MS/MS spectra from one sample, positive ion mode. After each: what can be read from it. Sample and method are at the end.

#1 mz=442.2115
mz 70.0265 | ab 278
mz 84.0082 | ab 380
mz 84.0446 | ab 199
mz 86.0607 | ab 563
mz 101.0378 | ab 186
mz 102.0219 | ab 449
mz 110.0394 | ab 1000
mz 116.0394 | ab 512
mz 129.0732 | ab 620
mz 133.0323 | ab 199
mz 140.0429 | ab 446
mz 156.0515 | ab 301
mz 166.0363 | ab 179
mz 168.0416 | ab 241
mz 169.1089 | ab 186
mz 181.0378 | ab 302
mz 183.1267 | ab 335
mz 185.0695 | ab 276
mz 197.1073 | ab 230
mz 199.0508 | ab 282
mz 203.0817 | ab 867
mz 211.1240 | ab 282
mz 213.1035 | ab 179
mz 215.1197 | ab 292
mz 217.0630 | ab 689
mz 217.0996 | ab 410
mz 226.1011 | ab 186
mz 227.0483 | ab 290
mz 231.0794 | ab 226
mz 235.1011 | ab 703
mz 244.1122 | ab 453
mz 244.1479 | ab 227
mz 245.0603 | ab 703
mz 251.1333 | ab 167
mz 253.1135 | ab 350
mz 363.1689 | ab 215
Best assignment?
Small ions: 84.0446 C4H6NO+, 84.0082 C3H2NO2+. Possible markers: 84.0446 (glutamate or glutamine fragment). RT 2.6 min.

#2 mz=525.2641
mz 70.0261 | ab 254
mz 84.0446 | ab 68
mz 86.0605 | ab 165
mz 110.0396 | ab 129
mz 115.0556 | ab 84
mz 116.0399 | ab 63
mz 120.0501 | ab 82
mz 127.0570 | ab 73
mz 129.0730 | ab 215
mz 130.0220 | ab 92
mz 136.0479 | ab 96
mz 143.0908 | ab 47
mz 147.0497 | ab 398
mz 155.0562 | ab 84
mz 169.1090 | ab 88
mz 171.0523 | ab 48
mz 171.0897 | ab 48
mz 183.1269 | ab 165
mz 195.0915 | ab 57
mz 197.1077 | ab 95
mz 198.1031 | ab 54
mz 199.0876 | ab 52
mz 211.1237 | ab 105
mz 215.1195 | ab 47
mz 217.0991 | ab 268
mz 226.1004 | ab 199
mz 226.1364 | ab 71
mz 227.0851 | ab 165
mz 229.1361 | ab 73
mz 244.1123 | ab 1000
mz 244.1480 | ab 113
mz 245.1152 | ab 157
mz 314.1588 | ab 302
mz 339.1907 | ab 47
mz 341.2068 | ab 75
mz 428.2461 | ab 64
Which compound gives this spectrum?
Small ions: 86.0605 C4H8NO+, 84.0446 C4H6NO+. RT 2.6 min.

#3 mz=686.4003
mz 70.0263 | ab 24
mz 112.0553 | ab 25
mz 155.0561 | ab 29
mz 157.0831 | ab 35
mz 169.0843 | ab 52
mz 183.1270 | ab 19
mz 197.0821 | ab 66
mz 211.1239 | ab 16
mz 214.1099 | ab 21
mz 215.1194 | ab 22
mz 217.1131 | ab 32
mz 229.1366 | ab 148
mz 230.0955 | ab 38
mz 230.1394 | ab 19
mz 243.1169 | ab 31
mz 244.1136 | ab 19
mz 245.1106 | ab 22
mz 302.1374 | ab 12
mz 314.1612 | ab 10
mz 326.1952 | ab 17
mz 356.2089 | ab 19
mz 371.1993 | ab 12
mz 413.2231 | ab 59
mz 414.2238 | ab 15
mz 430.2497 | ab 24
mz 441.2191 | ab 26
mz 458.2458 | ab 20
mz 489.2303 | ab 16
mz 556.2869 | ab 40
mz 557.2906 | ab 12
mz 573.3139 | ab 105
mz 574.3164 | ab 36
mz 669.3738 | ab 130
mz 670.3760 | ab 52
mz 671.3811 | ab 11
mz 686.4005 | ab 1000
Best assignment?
Mass differences fit NH3 to 669.3738. RT 3.0 min.

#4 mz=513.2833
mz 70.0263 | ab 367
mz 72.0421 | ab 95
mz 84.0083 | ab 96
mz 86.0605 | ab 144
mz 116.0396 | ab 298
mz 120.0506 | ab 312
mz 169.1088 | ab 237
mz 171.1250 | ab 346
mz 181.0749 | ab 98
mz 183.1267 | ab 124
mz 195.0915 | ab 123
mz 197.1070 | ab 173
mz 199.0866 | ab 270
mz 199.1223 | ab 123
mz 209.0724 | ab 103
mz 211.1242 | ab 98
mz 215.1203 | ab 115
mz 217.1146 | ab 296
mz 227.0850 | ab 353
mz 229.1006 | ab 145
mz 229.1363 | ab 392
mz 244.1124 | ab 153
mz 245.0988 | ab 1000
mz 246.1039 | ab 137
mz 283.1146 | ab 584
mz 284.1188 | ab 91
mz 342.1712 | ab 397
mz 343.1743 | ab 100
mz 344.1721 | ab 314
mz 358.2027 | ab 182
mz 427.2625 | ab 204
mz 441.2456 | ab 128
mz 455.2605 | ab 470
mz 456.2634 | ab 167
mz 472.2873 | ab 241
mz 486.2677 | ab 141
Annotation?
Small ions: 169.1088 C7H13N4O+, 86.0605 C4H8NO+, 84.0083 C3H2NO2+. RT 3.3 min.

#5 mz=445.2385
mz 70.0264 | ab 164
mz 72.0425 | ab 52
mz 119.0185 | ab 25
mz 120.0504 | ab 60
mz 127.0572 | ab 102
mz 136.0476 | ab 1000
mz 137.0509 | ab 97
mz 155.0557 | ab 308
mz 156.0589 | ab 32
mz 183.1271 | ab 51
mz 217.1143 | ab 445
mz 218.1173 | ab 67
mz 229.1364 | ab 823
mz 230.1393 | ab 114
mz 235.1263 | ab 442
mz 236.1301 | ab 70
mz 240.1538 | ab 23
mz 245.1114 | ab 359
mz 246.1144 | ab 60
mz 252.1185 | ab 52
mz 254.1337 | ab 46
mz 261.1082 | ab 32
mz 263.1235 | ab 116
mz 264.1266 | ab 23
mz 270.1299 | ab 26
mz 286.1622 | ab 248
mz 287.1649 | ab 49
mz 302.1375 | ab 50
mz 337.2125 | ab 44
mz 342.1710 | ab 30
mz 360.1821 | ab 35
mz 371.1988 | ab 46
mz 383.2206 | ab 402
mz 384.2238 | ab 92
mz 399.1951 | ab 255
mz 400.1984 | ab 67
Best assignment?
Reads as magnesium adduct ion (MgC17H38N2O8Na+). (p = 0.53). RT 3.4 min.

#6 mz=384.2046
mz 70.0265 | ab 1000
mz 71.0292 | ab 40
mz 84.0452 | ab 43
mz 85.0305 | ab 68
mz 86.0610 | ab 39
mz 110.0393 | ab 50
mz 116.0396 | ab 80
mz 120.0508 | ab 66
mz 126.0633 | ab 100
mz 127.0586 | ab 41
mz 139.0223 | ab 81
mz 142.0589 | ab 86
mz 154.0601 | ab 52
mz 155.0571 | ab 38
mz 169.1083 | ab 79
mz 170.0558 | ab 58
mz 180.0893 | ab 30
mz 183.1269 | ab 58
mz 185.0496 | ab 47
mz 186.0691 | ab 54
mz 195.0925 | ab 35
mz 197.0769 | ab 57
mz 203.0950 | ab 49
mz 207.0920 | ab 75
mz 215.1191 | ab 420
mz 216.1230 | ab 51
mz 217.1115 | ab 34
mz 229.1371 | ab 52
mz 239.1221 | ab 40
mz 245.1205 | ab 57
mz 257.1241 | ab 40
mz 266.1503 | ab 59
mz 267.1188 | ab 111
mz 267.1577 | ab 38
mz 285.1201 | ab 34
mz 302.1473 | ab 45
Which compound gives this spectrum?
Small ions: 170.0558 C6H8N3O3+, 169.1083 C7H13N4O+. RT 3.5 min.

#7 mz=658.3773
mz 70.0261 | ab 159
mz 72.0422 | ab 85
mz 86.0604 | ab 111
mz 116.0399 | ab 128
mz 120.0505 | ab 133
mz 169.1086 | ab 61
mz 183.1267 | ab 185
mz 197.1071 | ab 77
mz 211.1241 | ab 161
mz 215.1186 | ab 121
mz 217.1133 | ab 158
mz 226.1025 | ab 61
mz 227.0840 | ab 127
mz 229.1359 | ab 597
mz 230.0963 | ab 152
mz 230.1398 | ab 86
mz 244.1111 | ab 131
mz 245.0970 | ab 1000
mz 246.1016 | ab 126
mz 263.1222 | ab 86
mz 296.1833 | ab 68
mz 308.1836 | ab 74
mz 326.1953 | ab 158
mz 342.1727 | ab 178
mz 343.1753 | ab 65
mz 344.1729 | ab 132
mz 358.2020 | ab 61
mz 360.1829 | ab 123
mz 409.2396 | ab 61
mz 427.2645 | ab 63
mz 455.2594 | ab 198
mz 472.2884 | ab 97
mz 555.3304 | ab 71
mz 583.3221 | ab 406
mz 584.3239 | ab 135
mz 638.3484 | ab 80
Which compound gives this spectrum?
Small ions: 169.1086 C7H13N4O+, 86.0604 C4H8NO+. RT 3.7 min.

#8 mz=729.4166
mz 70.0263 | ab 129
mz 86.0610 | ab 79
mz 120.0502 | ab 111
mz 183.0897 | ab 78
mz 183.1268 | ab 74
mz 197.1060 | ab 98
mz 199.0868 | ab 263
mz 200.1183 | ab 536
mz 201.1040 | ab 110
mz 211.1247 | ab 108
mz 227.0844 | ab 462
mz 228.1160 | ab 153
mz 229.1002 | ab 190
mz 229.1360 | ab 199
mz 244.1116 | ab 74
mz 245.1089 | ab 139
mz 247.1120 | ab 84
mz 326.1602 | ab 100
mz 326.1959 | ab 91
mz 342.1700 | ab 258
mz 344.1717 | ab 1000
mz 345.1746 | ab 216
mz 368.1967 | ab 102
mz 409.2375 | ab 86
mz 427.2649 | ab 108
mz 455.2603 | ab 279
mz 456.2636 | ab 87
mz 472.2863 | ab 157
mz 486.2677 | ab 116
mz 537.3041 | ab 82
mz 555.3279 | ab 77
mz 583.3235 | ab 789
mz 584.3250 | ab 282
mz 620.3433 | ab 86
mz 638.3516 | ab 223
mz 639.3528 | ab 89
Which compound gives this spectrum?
Mass differences fit C3H9NO2 to 638.3516. RT 3.7 min.

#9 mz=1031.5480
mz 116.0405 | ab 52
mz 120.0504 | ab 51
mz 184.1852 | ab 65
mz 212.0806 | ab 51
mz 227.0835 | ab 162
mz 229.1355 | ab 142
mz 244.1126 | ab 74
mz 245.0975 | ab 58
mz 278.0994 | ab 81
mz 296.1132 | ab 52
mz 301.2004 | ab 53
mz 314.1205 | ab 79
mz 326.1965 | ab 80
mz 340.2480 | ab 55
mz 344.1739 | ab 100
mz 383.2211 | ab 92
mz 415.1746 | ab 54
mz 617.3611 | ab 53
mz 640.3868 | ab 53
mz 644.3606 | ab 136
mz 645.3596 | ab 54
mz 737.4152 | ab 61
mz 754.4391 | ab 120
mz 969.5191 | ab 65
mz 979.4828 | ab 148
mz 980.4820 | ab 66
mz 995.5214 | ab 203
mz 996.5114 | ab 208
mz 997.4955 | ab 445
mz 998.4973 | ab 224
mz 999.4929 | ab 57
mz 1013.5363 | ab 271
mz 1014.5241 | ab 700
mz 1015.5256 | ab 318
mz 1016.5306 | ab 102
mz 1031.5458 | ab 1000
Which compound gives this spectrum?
Mass differences fit H2O to 1013.5363, H2O + NH3 to 996.5114. RT 4.1 min.

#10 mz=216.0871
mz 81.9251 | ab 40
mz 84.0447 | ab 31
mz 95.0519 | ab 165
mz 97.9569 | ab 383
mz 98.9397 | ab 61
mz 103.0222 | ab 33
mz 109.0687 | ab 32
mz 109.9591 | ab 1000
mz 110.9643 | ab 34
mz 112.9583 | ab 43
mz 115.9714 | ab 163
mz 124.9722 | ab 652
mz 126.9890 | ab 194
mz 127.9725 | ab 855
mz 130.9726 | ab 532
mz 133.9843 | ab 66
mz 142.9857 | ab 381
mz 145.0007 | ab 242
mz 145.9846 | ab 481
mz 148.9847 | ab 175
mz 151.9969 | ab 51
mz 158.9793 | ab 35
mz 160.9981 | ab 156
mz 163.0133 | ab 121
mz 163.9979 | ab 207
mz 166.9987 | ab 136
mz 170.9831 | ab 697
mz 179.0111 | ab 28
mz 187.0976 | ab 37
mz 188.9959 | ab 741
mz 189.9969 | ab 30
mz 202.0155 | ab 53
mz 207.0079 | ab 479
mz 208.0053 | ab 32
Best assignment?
Reads as calcium adduct ion (CaC6H19NO3Na+). (p = 0.52). RT 4.1 min.

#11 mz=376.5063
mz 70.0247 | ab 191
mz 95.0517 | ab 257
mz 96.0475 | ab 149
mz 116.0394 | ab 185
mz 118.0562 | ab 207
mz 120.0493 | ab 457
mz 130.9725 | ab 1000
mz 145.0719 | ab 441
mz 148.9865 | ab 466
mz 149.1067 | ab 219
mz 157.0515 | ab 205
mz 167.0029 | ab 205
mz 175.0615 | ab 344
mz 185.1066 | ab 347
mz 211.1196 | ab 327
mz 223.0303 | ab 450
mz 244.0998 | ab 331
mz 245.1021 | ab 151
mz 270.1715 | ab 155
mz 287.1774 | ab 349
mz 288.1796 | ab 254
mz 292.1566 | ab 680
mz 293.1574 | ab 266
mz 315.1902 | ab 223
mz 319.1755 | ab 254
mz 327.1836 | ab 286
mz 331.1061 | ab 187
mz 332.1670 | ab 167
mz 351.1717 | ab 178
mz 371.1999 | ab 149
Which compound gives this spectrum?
Reads as inorganic or metal-containing ion. A better scan would help confirm this. (p = 0.76). RT 4.4 min.

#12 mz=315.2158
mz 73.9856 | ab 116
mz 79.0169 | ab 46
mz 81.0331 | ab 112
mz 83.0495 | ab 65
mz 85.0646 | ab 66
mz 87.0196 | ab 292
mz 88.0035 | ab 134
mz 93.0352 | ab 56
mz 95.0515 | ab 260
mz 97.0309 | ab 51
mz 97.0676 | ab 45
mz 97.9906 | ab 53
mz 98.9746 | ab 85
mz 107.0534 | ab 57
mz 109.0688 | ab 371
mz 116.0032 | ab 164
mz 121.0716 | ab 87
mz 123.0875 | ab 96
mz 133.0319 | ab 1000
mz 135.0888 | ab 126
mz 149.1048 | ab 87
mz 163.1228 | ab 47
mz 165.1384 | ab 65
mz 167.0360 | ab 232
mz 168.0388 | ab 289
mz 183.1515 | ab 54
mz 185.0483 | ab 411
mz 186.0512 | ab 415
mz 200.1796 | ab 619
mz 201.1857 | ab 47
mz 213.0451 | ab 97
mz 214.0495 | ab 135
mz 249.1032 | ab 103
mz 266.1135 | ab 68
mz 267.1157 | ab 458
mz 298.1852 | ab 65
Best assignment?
Small ions: 165.1384 C10H17N2+, 85.0646 C5H9O+, 83.0495 C5H7O+, 81.0331 C5H5O+. RT 4.4 min.

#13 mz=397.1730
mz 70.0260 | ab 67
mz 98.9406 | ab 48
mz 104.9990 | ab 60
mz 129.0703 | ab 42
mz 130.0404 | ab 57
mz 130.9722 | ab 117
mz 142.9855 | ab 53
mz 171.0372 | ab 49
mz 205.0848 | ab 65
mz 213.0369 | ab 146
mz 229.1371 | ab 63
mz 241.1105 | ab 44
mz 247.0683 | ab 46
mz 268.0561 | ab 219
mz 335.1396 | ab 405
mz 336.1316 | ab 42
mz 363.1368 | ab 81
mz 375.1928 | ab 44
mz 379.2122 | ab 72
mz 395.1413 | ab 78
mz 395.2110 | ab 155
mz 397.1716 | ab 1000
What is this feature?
Best ion formula, uncertain: C20H26N2NaO5+. A better scan would help confirm this. RT 4.6 min.

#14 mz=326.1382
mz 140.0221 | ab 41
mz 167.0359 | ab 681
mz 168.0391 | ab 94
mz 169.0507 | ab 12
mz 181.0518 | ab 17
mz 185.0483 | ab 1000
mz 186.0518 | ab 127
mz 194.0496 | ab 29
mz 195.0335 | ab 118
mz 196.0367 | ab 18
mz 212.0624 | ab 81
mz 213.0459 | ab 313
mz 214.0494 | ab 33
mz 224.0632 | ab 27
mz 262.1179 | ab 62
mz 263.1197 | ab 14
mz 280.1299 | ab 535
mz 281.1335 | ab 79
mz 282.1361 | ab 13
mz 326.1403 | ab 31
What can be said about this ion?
Likely formula C19H19NO4 ([M+H]+, ion C19H20NO4+). RT 4.6 min.

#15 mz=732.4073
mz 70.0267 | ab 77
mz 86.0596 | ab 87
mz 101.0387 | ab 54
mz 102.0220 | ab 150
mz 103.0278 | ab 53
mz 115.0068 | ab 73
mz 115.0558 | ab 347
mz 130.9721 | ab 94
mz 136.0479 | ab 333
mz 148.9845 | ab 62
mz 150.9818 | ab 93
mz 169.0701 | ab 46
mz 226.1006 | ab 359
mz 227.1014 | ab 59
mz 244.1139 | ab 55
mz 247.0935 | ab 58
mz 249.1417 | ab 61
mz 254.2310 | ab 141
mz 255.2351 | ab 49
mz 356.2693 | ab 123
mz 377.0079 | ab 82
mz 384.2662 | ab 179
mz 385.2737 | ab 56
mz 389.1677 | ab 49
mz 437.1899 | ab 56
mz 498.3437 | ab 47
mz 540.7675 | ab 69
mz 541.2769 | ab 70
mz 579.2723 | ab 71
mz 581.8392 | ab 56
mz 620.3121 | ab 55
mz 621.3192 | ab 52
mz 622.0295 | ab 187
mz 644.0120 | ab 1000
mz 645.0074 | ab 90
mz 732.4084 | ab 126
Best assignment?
Small ions: 101.0387 C8H5+, 86.0596 C4H8NO+. RT 4.7 min.

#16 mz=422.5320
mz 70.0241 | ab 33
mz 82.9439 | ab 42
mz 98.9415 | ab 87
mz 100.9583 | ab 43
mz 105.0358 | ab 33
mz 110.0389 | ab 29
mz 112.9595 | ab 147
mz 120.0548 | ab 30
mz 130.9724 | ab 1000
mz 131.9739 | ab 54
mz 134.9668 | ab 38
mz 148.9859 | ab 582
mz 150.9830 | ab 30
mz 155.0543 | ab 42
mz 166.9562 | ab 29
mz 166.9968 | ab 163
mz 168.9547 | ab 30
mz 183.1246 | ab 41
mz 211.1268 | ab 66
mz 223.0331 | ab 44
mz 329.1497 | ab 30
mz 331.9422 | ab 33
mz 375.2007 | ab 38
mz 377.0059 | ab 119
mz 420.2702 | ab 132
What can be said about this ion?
Reads as inorganic or metal-containing ion. (p = 0.80). RT 4.8 min.

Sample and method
Sample origin: Roseomonas sp.
Acquired on: impact HD
This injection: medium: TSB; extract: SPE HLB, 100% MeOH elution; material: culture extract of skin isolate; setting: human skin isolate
Project: Human Skin Microbiome Isolates
